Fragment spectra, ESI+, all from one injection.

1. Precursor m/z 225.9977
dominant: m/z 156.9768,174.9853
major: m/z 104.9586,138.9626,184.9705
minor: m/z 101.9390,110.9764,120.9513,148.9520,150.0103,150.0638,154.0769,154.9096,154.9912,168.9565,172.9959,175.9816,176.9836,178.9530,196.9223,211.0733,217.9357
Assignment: Reads as inorganic or metal-containing ion. Confidence 0.65. tR 130 s.

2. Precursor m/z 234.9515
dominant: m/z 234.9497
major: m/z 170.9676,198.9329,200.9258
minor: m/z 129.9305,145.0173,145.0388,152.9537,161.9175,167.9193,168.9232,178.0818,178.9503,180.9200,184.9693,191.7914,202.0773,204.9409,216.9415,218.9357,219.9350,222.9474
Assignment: Reads as inorganic or metal-containing ion. Confidence 0.65. tR 135 s.

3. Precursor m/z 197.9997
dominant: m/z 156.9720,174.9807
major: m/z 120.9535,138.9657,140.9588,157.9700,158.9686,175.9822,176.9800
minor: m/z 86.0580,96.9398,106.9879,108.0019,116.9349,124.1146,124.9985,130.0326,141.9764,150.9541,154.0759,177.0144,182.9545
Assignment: Reads as inorganic or metal-containing ion. Confidence 0.65. tR 138 s.

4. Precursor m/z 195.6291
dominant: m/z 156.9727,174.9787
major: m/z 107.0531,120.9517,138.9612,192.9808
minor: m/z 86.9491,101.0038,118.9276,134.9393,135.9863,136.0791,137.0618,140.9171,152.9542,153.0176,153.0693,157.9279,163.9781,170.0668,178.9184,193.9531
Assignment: Reads as inorganic or metal-containing ion. Confidence 0.65. tR 142 s.

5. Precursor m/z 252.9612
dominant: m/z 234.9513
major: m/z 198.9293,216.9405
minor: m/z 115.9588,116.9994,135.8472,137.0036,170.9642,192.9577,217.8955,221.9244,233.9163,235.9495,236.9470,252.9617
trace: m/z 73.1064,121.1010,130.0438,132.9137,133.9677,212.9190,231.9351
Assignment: Reads as inorganic or metal-containing ion. Confidence 0.65. tR 153 s.

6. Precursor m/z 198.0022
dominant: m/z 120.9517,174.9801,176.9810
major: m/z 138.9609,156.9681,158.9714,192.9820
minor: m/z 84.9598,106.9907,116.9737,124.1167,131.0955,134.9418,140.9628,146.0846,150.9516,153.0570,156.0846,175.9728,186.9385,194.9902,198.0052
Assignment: Reads as inorganic or metal-containing ion. Confidence 0.65. tR 163 s.

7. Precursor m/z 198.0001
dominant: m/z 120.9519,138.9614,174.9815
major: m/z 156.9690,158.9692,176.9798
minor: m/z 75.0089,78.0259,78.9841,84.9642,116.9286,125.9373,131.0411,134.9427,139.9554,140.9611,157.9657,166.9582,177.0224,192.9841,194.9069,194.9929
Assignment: Reads as inorganic or metal-containing ion. Confidence 0.80. tR 166 s.

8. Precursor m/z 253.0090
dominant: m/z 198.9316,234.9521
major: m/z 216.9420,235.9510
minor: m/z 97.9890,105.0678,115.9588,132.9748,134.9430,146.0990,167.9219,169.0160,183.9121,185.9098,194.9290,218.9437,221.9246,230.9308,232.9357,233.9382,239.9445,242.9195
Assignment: Reads as inorganic or metal-containing ion. Confidence 0.65. tR 181 s.

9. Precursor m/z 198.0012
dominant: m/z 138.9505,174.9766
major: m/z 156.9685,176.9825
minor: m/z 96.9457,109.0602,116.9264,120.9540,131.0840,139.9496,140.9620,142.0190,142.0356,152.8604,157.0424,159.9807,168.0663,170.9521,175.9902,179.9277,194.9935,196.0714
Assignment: Reads as inorganic or metal-containing ion. Confidence 0.65. tR 198 s.

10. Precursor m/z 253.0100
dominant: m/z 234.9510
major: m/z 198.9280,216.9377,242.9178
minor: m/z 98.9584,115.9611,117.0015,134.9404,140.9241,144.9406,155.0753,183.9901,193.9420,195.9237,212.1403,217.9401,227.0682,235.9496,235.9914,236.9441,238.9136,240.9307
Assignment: Reads as inorganic or metal-containing ion. Confidence 0.65. tR 206 s.

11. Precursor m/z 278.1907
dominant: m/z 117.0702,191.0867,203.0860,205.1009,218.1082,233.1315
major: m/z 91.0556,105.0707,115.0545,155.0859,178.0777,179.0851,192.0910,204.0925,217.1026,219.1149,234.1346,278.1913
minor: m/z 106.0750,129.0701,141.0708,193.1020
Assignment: The ion is C20H24N+. A better scan would help confirm this. Confidence 0.98. tR 230 s.
Annotated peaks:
- m/z 105.0707 C8H9+ (loss of C12H15N)
- m/z 115.0545 C9H7+ (loss of C11H17N)
- m/z 117.0702 C9H9+ (loss of C11H15N)
- m/z 129.0701 C10H9+ (loss of C10H15N)
- m/z 141.0708 C11H9+ (loss of C9H15N)
- m/z 155.0859 C12H11+ (loss of C8H13N)
- m/z 178.0777 C14H10+•
- m/z 179.0851 C14H11+ (loss of C6H13N)
- m/z 191.0867 C15H11+ (loss of C5H13N)
- m/z 193.1020 C15H13+ (loss of C5H11N)
- m/z 205.1009 C16H13+ (loss of C4H11N)
- m/z 278.1913 C20H24N+ (precursor)

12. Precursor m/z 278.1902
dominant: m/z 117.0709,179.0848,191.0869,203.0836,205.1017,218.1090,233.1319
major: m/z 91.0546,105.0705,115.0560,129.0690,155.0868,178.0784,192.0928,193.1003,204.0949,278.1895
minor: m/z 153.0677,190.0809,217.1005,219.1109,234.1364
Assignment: The ion is C20H24N+. A better scan would help confirm this. Confidence 0.97. tR 260 s.
Annotated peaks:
- m/z 91.0546 C7H7+ (loss of C13H17N)
- m/z 105.0705 C8H9+ (loss of C12H15N)
- m/z 117.0709 C9H9+ (loss of C11H15N)
- m/z 155.0868 C12H11+ (loss of C8H13N)
- m/z 178.0784 C14H10+•
- m/z 191.0869 C15H11+ (loss of C5H13N)
- m/z 205.1017 C16H13+ (loss of C4H11N)
- m/z 218.1090 C17H14+•
- m/z 278.1895 C20H24N+ (precursor)

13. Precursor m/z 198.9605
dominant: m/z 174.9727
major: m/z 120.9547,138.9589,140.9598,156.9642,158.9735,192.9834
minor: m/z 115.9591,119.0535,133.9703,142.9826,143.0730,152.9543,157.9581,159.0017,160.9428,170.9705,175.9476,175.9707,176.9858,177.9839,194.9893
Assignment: Reads as inorganic or metal-containing ion. Confidence 0.65. tR 286 s.

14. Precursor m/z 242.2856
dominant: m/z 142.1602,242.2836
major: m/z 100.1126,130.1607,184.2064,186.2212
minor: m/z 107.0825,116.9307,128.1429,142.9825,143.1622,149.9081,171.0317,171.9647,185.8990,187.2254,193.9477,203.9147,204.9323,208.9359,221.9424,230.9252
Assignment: The ion is C16H36N+. Class: Organonitrogen compounds. A better scan would help confirm this. Confidence 0.94. tR 289 s.
Annotated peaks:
- m/z 100.1126 C6H14N+ (loss of C10H22)
- m/z 128.1429 C8H18N+ (loss of C8H18)
- m/z 142.1602 C9H20N+ (loss of C7H16)
- m/z 184.2064 C12H26N+ (loss of C4H10)
- m/z 186.2212 C12H28N+ (loss of C4H8)
- m/z 242.2836 C16H36N+ (precursor)

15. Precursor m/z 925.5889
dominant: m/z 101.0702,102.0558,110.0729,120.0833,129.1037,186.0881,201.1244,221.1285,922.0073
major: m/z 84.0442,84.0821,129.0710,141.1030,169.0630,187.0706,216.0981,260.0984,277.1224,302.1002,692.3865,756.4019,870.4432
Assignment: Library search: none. No formula scored well. Small ions: 141.1030 C7H13N2O+, 102.0558 C4H8NO2+, 84.0442 C4H6NO+. Often a marker: 84.0442 (glutamate or glutamine fragment); isomers are possible. tR 296 s.

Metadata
Instrument: maXis
Run type: blank
Method: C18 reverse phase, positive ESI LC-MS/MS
